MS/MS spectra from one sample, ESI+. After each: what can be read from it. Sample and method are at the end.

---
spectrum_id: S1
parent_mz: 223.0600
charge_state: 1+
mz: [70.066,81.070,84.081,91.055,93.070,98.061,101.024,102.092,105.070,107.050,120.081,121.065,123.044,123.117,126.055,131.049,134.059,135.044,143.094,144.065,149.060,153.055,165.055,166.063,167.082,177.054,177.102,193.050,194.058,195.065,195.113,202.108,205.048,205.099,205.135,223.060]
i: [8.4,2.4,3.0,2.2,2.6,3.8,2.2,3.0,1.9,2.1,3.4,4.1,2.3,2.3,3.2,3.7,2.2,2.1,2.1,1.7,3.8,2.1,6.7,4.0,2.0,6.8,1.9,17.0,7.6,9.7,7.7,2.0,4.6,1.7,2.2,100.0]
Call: Losses from the precursor: CO to 195.065, CH2O to 193.050, CH2O2 to 177.054, C2H2O3 to 149.060. By mass alone: 153.055 C8H9O3+, 123.044 C7H7O2+, 121.065 C8H9O+, 107.050 C7H7O+, 105.070 C8H9+, 101.024 C4H5O3+, 93.070 C7H9+, 91.055 C7H7+, 81.070 C6H9+. It comes off at 466 s.

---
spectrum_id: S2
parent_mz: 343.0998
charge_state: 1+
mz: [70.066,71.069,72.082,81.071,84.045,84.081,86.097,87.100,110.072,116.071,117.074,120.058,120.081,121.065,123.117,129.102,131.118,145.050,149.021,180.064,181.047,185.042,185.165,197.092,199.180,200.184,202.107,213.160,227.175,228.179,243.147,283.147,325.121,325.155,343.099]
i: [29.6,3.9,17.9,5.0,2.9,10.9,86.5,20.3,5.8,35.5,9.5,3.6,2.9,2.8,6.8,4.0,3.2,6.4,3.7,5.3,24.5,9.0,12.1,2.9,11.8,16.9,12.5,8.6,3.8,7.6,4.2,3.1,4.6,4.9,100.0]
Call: Losses from the precursor: C6H10O5 to 181.047. By mass alone: 145.050 C6H9O4+, 123.117 C9H15+, 116.071 C5H10NO2+, 110.072 C5H8N3+, 86.097 C5H12N+, 84.081 C5H10N+. Commonly read as 86.097 (leucine or isoleucine immonium), though other structures fit. It comes off at 467 s.

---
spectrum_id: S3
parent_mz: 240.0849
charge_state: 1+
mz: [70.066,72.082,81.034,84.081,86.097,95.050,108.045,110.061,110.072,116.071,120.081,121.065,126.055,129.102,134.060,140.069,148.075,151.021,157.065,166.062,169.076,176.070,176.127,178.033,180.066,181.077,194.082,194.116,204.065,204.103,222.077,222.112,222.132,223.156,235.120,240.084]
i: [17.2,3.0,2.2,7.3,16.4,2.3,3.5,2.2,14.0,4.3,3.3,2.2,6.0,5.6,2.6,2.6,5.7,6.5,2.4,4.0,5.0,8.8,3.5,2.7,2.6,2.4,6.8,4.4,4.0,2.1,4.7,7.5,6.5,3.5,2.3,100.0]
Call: Losses from the precursor: 2 H2O to 204.065, CH2O2 + H2O to 176.070. By mass alone: 148.075 C9H10NO+, 126.055 C6H8NO2+, 116.071 C5H10NO2+, 110.072 C5H8N3+, 110.061 C6H8NO+, 95.050 C6H7O+, 86.097 C5H12N+, 84.081 C5H10N+, 81.034 C5H5O+. Commonly read as 110.072 (histidine immonium), 86.097 (leucine or isoleucine immonium), 84.081 (lysine or pipecolate immonium), though other structures fit. It comes off at 467 s.

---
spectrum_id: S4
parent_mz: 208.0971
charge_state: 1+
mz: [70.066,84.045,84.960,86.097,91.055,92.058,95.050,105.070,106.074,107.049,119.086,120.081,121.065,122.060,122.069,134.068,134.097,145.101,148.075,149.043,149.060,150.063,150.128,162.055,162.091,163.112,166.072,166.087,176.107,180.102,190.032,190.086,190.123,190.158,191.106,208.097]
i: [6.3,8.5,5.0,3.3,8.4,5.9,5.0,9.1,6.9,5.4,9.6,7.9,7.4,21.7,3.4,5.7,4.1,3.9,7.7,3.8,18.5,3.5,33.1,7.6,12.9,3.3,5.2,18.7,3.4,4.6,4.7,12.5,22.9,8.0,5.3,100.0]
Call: Best ion formula, uncertain: C11H14NO3+. Estimated probability 0.86. It comes off at 468 s.
Fragment ions: 70.066 C4H8N+; 84.045 C4H6NO+; 91.055 C7H7+; 95.050 C6H7O+; 105.070 C8H9+; 107.049 C7H7O+; 119.086 C9H11+ (loss of C2H3NO3); 120.081 C8H10N+ (loss of C3H4O3); 121.065 C8H9O+ (loss of C3H5NO2); 122.060 C7H8NO+ (loss of C4H6O2); 134.097 C9H12N+ (loss of C2H2O3); 148.075 C9H10NO+ (loss of C2H4O2); 149.060 C9H9O2+ (loss of C2H5NO); 162.055 C9H8NO2+ (loss of C2H6O); 162.091 C10H12NO+ (loss of CH2O2); 166.087 C9H12NO2+ (loss of C2H2O); 180.102 C10H14NO2+ (loss of CO); 190.086 C11H12NO2+ (loss of H2O); 208.097 C11H14NO3+ (precursor)

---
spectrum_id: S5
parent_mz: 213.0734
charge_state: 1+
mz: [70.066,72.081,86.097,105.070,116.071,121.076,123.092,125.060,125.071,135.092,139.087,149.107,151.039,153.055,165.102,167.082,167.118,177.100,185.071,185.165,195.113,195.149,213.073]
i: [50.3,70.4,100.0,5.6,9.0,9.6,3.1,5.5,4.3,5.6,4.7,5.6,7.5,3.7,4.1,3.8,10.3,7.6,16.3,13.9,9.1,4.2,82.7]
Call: By mass alone: 121.076 C7H9N2+. It comes off at 469 s.

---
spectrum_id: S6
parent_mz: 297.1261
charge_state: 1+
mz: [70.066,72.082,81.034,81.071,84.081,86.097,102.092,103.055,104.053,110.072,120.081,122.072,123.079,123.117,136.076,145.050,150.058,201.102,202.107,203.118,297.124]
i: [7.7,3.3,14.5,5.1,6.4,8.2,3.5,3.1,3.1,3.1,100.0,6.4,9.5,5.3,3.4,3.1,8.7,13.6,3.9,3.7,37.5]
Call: Likely H-Phe-Met-OH, CSCCC(NC(=O)C(N)Cc1ccccc1)C(=O)O or a close isomer (C14H20N2O3S, [M+H]+). Estimated probability 0.88. It comes off at 469 s.
Candidates for C14H20N2O3S [M+H]+, with the chance of each: H-Phe-Met-OH, CSCCC(NC(=O)C(N)Cc1ccccc1)C(=O)O (88%); not listed (12%)
Fragment ions: 70.066 C4H8N+; 81.034 C5H5O+; 81.071 C6H9+; 84.081 C5H10N+; 86.097 C5H12N+; 120.081 C8H10N+; 123.117 C9H15+; 150.058 C5H12NO2S+; 201.102 C12H13N2O+ (loss of C2H8O2S); 297.124 C14H21N2O3S+ (precursor)

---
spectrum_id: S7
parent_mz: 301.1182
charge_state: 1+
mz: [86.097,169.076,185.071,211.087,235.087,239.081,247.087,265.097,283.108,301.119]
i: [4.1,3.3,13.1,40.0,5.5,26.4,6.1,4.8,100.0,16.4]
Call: Tentatively 3,4,5-trihydroxy-1-(9H-pyrido[3,4-b]indol-1-yl)pentan-1-one, O=C(CC(O)C(O)CO)c1nccc2c1[nH]c1ccccc12 (C16H16N2O4, [M+H]+). Class: Harmala alkaloids. Estimated probability 0.64. It comes off at 470 s.
Candidates for C16H16N2O4 [M+H]+, with the chance of each: 3,4,5-trihydroxy-1-(9H-pyrido[3,4-b]indol-1-yl)pentan-1-one, O=C(CC(O)C(O)CO)c1nccc2c1[nH]c1ccccc12 (64%); 3,4,5-trihydroxy-2-(9H-pyrido[3,4-b]indol-1-yl)pentanal, O=CC(c1nccc2c1[nH]c1ccccc12)C(O)C(O)CO (3%); not listed (33%)
Fragment ions: 185.071 C11H9N2O+; 211.087 C13H11N2O+ (loss of C3H6O3); 235.087 C15H11N2O+ (loss of CH6O3); 239.081 C14H11N2O2+ (loss of C2H6O2); 247.087 C16H11N2O+ (loss of 3 H2O); 265.097 C16H13N2O2+ (loss of 2 H2O); 283.108 C16H15N2O3+ (loss of H2O); 301.119 C16H17N2O4+ (precursor)

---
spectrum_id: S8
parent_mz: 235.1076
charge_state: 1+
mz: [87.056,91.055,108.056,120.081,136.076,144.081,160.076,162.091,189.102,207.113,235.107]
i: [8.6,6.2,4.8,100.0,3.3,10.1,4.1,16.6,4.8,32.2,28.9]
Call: [M+H]+ of C12H14N2O3; a weak lead is CYCLO(-PHE-SER), O=C1NC(Cc2ccccc2)C(=O)NC1CO or something close to it. Class: Carboxylic acids and derivatives. Estimated probability 0.61. It comes off at 471 s.
Candidates, with the chance of each: CYCLO(-PHE-SER), O=C1NC(Cc2ccccc2)C(=O)NC1CO as [M+H]+ (61%); Ser-phe, NC(CO)C(=O)NC(Cc1ccccc1)C(=O)O as [M+H-H2O]+ (6%); not listed (33%)
Fragment ions: 87.056 C3H7N2O+; 91.055 C7H7+; 120.081 C8H10N+; 144.081 C10H10N+ (loss of C2H5NO3); 160.076 C10H10NO+ (loss of C2H5NO2); 162.091 C10H12NO+ (loss of C2H3NO2); 189.102 C11H13N2O+ (loss of CH2O2); 207.113 C11H15N2O2+ (loss of CO); 235.107 C12H15N2O3+ (precursor)

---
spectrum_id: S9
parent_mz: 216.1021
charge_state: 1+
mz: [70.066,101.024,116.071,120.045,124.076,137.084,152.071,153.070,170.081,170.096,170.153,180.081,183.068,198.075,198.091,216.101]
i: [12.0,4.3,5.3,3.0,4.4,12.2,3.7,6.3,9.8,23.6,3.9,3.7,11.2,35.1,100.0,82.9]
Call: Likely formula C13H13NO2 ([M+H]+, ion C13H14NO2+). Estimated probability 0.84. It comes off at 472 s.
Fragment ions: 70.066 C4H8N+; 116.071 C5H10NO2+; 124.076 C7H10NO+ (loss of C6H4O); 137.084 C8H11NO+•; 153.070 C12H9+ (loss of CH5NO2); 170.096 C12H12N+ (loss of CH2O2); 183.068 C12H9NO+•; 198.091 C13H12NO+ (loss of H2O); 216.101 C13H14NO2+ (precursor)

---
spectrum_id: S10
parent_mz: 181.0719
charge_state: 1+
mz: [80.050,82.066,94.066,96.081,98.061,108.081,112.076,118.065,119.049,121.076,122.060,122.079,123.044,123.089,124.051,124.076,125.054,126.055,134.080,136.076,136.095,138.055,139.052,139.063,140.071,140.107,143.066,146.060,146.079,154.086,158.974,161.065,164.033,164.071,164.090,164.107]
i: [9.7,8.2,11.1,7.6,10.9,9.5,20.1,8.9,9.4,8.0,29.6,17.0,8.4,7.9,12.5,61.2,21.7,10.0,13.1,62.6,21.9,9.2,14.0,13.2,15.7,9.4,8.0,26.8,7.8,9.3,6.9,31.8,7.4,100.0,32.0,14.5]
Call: Best ion formula, uncertain: C7H9N4O2+. It comes off at 473 s.

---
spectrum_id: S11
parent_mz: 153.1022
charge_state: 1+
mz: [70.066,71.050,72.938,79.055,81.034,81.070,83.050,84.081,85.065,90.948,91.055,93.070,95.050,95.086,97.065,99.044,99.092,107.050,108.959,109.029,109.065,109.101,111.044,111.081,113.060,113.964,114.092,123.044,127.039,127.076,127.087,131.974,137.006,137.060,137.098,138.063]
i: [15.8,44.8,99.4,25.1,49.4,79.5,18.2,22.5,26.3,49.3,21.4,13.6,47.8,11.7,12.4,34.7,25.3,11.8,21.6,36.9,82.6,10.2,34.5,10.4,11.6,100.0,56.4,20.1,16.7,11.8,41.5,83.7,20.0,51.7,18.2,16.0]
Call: The ion is C8H13N2O+. A better scan would help confirm this. Some main peaks are unassigned, so the spectrum may be mixed. It comes off at 473 s.

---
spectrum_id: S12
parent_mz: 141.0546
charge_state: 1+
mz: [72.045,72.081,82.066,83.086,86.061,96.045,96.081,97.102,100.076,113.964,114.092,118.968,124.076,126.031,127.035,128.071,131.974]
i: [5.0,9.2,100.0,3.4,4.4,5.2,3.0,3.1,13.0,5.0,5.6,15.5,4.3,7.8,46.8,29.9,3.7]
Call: Best ion formula, uncertain: C7H9O3+. A better scan would help confirm this. Some main peaks are unassigned, so the spectrum may be mixed. It comes off at 474 s.

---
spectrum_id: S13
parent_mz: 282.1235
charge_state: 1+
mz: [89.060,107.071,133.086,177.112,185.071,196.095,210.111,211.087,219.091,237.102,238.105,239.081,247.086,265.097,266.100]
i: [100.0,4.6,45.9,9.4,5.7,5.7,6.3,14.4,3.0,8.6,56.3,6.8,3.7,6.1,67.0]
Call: Likely formula C16H12N2O2 ([M+NH4]+, ion C16H16N3O2+). It comes off at 474 s.

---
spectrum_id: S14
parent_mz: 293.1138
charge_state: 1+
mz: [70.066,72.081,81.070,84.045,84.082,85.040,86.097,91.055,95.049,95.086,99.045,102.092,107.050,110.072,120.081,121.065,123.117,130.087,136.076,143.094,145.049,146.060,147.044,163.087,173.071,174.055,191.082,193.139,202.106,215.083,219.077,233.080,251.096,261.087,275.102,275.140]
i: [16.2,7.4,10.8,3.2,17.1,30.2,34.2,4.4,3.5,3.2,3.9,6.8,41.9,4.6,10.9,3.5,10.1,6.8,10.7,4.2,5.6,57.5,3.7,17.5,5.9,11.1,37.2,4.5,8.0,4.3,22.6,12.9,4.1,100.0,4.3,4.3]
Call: Losses from the precursor: CH4O to 261.087. Ranked ion formulas (unconfirmed): C14H17N2O5+, score 0.67. Top candidate: [M+H]+ of C14H16N2O5. Assuming C14H17N2O5+: fragment formulas: 275.102 C14H15N2O4+, 261.087 C13H13N2O4+, 219.077 C11H11N2O3+, 215.083 C12H11N2O2+, 191.082 C10H11N2O2+, 174.055 C10H8NO2+, 173.071 C10H9N2O+, 163.087 C9H11N2O+, 146.060 C9H8NO+, 145.049 C6H9O4+, 136.076 C8H10NO+, 130.087 C6H12NO2+, 120.081 C8H10N+, 107.050 C7H7O+, 102.092 C5H12NO+, 91.055 C7H7+, 86.097 C5H12N+, 85.040 C3H5N2O+, 84.082 C5H10N+, 81.070 C6H9+, 72.081 C4H10N+, 70.066 C4H8N+. It comes off at 474 s.

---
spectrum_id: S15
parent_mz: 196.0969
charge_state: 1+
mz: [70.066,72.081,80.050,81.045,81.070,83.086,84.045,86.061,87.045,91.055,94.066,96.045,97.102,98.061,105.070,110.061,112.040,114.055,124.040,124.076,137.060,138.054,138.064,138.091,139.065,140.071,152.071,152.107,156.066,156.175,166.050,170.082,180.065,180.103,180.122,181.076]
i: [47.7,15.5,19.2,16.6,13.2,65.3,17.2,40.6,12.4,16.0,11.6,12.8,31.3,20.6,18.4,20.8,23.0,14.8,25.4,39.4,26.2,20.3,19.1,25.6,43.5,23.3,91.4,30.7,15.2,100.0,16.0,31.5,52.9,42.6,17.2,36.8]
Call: The ion is C10H14NO3+. Estimated probability 0.90. It comes off at 475 s.
Fragment ions: 70.066 C4H8N+; 72.081 C4H10N+; 80.050 C5H6N+; 81.070 C6H9+; 83.086 C6H11+; 84.045 C4H6NO+; 86.061 C4H8NO+; 87.045 C4H7O2+; 91.055 C7H7+; 94.066 C6H8N+; 96.045 C5H6NO+; 97.102 C7H13+ (loss of C3HNO3); 98.061 C5H8NO+ (loss of C5H6O2); 105.070 C8H9+ (loss of C2H5NO3); 110.061 C6H8NO+ (loss of C4H6O2); 112.040 C5H6NO2+ (loss of C5H8O); 114.055 C5H8NO2+ (loss of C5H6O); 124.040 C6H6NO2+ (loss of C4H8O); 124.076 C7H10NO+ (loss of C3H4O2); 137.060 C8H9O2+ (loss of C2H5NO); 138.091 C8H12NO+ (loss of C2H2O2); 140.071 C7H10NO2+ (loss of C3H4O); 152.071 C8H10NO2+ (loss of C2H4O); 152.107 C9H14NO+ (loss of CO2); 156.066 C7H10NO3+ (loss of C3H4); 166.050 C8H8NO3+ (loss of C2H6); 170.082 C8H12NO3+ (loss of C2H2); 180.065 C9H10NO3+ (loss of CH4)

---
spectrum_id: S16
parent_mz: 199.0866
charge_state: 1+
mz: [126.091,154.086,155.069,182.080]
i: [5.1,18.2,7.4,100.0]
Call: The ion is C12H11N2O+. A better scan would help confirm this. Some main peaks are unassigned, so the spectrum may be mixed. It comes off at 475 s.

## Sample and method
Mass spectrometer: Q Exactive
Study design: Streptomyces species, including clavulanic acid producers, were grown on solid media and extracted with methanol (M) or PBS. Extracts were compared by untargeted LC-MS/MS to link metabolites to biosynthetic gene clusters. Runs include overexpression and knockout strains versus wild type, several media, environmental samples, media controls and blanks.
Medium: YMS
Extract: methanol
Run type: medium control
Project: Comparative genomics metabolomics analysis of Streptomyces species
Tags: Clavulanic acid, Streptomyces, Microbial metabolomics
